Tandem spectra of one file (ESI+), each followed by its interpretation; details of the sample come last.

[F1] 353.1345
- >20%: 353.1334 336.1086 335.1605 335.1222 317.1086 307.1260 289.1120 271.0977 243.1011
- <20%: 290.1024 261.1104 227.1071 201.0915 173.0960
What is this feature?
Best ion formula, uncertain: C16H21N2O7+. It comes off at 2.8 min.

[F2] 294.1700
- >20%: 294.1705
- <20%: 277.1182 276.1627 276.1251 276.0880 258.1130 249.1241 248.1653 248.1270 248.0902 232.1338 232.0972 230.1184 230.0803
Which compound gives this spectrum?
Best ion formula, uncertain: C16H24NO4+. It comes off at 2.5 min.

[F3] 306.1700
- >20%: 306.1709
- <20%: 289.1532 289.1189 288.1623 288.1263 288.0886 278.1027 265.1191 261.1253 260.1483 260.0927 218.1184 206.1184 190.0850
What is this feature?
Ion formula C17H24NO4+; adduct and structure open. A better scan would help confirm this. It comes off at 2.6 min.

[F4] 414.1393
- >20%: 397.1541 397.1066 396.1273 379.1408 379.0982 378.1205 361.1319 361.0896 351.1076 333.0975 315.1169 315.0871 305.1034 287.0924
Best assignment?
Likely formula C18H20O10 ([M+NH4]+, ion C18H24NO10+). It comes off at 2.7 min.

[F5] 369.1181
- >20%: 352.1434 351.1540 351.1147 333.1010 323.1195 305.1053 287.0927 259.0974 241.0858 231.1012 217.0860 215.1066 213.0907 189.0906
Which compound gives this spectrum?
Best ion formula, uncertain: C17H21O9+. It comes off at 2.8 min.

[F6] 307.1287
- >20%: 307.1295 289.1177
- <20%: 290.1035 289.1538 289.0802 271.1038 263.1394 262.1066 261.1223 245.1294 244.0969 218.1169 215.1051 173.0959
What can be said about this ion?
Best ion formula, uncertain: C15H19N2O5+. It comes off at 2.7 min.
Assigned peaks: 307.1295 C15H19N2O5+ (precursor) | 290.1035 C15H16NO5+ (loss of NH3) | 289.1177 C15H17N2O4+ (loss of H2O) | 263.1394 C14H19N2O3+ (loss of CO2) | 262.1066 C14H16NO4+ (loss of CH3NO) | 245.1294 C14H17N2O2+ (loss of CH2O3) | 244.0969 C14H14NO3+ (loss of CH5NO2) | 218.1169 C13H16NO2+ (loss of C2H3NO3) | 173.0959 C12H13O+

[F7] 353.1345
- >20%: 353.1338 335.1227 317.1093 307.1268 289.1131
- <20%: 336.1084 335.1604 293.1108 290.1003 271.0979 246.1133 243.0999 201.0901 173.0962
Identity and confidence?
Best ion formula, uncertain: C16H21N2O7+. A better scan would help confirm this. It comes off at 2.6 min.

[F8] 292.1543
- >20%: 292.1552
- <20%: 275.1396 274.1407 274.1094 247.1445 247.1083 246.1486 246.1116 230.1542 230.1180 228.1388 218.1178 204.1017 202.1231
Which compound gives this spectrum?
Likely formula C16H21NO4 ([M+H]+, ion C16H22NO4+). It comes off at 2.6 min.
Structure candidates for C16H21NO4 [M+H]+, most likely first: 4-cyano-4-(3,4-dimethoxyphenyl)-5-methylhexanoic acid, COc1ccc(C(C#N)(CCC(=O)O)C(C)C)cc1OC: 13% | not listed: 87%
Assigned peaks: 292.1552 C16H22NO4+ (precursor) | 246.1486 C15H20NO2+ (loss of CH2O2) | 230.1542 C15H20NO+ (loss of CH2O3) | 230.1180 C14H16NO2+ (loss of C2H6O2) | 228.1388 C15H18NO+ (loss of CH2O2 + H2O) | 218.1178 C13H16NO2+ (loss of C3H6O2) | 204.1017 C12H14NO2+ (loss of C4H8O2) | 202.1231 C13H16NO+ (loss of C3H6O3)

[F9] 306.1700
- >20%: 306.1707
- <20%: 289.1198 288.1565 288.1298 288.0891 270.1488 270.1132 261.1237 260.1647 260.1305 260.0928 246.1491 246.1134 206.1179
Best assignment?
Ion formula C17H24NO4+; adduct and structure open. A better scan would help confirm this. It comes off at 2.4 min.

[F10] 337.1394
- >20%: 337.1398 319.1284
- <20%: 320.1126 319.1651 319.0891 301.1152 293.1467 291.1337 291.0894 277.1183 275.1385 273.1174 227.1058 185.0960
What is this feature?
Best ion formula, uncertain: C16H21N2O6+. It comes off at 2.6 min.
Assigned peaks: 337.1398 C16H21N2O6+ (precursor) | 320.1126 C16H18NO6+ (loss of NH3) | 319.1284 C16H19N2O5+ (loss of H2O) | 291.1337 C15H19N2O4+ (loss of CH2O2) | 277.1183 C14H17N2O4+ (loss of C2H4O2) | 275.1385 C15H19N2O3+ (loss of CH2O3) | 227.1058 C15H15O2+ | 185.0960 C13H13O+

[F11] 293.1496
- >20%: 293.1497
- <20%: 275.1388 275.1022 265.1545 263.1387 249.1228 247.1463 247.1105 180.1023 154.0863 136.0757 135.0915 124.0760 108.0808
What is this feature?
Likely formula C15H20N2O4 ([M+H]+, ion C15H21N2O4+). It comes off at 2.4 min.
Assigned peaks: 293.1497 C15H21N2O4+ (precursor) | 275.1388 C15H19N2O3+ (loss of H2O) | 265.1545 C14H21N2O3+ (loss of CO) | 263.1387 C14H19N2O3+ (loss of CH2O) | 249.1228 C13H17N2O3+ (loss of C2H4O) | 180.1023 C10H14NO2+ | 154.0863 C8H12NO2+ | 136.0757 C8H10NO+ | 135.0915 C8H11N2+ | 124.0760 C7H10NO+ | 108.0808 C7H10N+

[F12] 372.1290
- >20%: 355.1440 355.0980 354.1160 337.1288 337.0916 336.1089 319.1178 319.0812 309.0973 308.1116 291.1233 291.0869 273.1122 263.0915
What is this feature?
Ion formula C16H22NO9+; adduct and structure open. It comes off at 2.8 min.
Assigned peaks: 337.0916 C16H17O8+ (loss of H2O + NH3) | 336.1089 C16H18NO7+ (loss of 2 H2O) | 319.0812 C16H15O7+ (loss of 2 H2O + NH3) | 309.0973 C15H17O7+ (loss of CH5NO2) | 291.0869 C15H15O6+ (loss of CH7NO3) | 263.0915 C14H15O5+

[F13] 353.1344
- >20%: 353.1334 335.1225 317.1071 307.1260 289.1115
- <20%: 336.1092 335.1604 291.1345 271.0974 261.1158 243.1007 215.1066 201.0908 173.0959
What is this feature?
Best ion formula, uncertain: C16H21N2O7+. It comes off at 2.7 min.

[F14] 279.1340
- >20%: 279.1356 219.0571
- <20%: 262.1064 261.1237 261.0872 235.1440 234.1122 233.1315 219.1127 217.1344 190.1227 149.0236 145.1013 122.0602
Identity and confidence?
Ion formula C14H19N2O4+; adduct and structure open. A better scan would help confirm this. It comes off at 2.5 min.

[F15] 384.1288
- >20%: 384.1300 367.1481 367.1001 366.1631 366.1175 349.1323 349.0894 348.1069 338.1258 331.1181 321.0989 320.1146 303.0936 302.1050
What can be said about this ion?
Best ion formula, uncertain: C17H22NO9+. It comes off at 2.6 min.

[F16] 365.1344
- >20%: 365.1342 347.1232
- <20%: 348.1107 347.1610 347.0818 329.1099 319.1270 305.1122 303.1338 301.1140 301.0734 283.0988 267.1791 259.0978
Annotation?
Likely formula C17H20N2O7 ([M+H]+, ion C17H21N2O7+). It comes off at 2.5 min.

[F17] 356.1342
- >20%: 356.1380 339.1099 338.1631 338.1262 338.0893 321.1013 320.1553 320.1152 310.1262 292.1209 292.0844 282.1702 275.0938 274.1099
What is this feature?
Ion formula C16H22NO8+; adduct and structure open. A better scan would help confirm this. It comes off at 2.6 min.

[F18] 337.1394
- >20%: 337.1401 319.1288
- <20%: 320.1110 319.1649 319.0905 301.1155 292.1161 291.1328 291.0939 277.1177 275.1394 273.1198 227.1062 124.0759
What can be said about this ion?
Best ion formula, uncertain: C16H21N2O6+. It comes off at 2.5 min.

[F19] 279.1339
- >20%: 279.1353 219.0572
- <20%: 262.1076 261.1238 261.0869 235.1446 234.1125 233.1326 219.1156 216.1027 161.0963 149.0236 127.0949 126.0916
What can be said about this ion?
Ion formula C14H19N2O4+; adduct and structure open. A better scan would help confirm this. It comes off at 2.4 min.

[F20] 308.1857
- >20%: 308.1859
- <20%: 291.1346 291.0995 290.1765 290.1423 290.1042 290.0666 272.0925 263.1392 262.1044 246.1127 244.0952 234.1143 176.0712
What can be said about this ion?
Best ion formula, uncertain: C17H26NO4+. It comes off at 2.6 min.

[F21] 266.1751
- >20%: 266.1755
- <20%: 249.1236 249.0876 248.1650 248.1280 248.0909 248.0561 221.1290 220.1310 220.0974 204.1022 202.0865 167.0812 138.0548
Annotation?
Ion formula C15H24NO3+; adduct and structure open. It comes off at 2.5 min.

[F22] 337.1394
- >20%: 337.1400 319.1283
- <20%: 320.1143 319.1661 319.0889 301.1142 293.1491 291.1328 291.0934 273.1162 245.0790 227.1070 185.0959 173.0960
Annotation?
Best ion formula, uncertain: C16H21N2O6+. It comes off at 2.7 min.
Assigned peaks: 337.1400 C16H21N2O6+ (precursor) | 319.1283 C16H19N2O5+ (loss of H2O) | 293.1491 C15H21N2O4+ (loss of CO2) | 227.1070 C15H15O2+ | 185.0959 C13H13O+ | 173.0960 C12H13O+

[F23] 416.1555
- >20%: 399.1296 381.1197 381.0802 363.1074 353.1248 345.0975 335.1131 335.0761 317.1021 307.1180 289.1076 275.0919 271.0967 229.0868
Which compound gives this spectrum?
Ion formula C18H26NO10+; adduct and structure open. It comes off at 2.5 min.
Assigned peaks: 399.1296 C18H23O10+ (loss of NH3) | 363.1074 C18H19O8+ (loss of 2 H2O + NH3) | 345.0975 C18H17O7+ (loss of H9NO3) | 335.1131 C17H19O7+ (loss of CH7NO3) | 335.0761 C16H15O8+ (loss of C2H11NO2) | 317.1021 C17H17O6+ (loss of CH9NO4) | 307.1180 C16H19O6+ | 289.1076 C16H17O5+ | 275.0919 C15H15O5+ | 271.0967 C16H15O4+

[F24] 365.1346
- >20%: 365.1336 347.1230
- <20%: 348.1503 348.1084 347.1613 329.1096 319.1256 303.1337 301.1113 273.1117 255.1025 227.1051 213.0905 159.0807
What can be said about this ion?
Best ion formula, uncertain: C17H21N2O7+. A better scan would help confirm this. It comes off at 2.6 min.
Assigned peaks: 365.1336 C17H21N2O7+ (precursor) | 348.1084 C17H18NO7+ (loss of NH3) | 347.1230 C17H19N2O6+ (loss of H2O) | 303.1337 C16H19N2O4+ (loss of CH2O3) | 273.1117 C16H17O4+ (loss of CH4N2O3) | 255.1025 C16H15O3+ | 213.0905 C14H13O2+ | 159.0807 C11H11O+

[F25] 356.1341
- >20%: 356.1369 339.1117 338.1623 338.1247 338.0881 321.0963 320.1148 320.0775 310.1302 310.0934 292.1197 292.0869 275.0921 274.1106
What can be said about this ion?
Ion formula C16H22NO8+; adduct and structure open. It comes off at 2.5 min.

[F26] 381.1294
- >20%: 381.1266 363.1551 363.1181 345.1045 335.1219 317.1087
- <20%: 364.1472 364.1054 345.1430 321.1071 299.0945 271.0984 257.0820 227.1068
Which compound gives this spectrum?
Neutral losses: H2O to 363.1181. No formula scored well. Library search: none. It comes off at 2.4 min.

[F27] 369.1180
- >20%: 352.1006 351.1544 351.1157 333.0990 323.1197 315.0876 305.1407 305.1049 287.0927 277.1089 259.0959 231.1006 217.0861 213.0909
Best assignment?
Neutral losses: 3 H2O to 315.0876. No formula scored well. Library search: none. It comes off at 2.7 min.

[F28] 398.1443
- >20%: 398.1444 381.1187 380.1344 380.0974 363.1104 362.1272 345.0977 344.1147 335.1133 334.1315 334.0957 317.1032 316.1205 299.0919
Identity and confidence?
Ion formula C18H24NO9+; adduct and structure open. It comes off at 2.7 min.

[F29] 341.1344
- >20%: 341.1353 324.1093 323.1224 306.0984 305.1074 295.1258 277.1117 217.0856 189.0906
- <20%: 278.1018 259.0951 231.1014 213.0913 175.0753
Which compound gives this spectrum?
Ion formula C15H21N2O7+; adduct and structure open. It comes off at 2.5 min.
Assigned peaks: 341.1353 C15H21N2O7+ (precursor) | 306.0984 C15H16NO6+ (loss of H2O + NH3) | 278.1018 C14H16NO5+ (loss of CH5NO2) | 231.1014 C14H15O3+ | 217.0856 C13H13O3+ | 213.0913 C14H13O2+ | 189.0906 C12H13O2+ | 175.0753 C11H11O2+

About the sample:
Source given for the study: environmental samples
Mass spectrometer: Q Exactive
Preparation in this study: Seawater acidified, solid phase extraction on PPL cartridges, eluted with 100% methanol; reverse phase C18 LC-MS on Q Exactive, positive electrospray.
Run details: material: dissolved organic matter from seawater (PPL extract); method: C18 reverse phase, Q Exactive, positive ESI; extract: solid phase extraction (PPL), methanol; latitude and longitude as deposited: 18.50 N, 108.50 W; setting: AMZ
Project: Lab ETNP 2017 and 2018
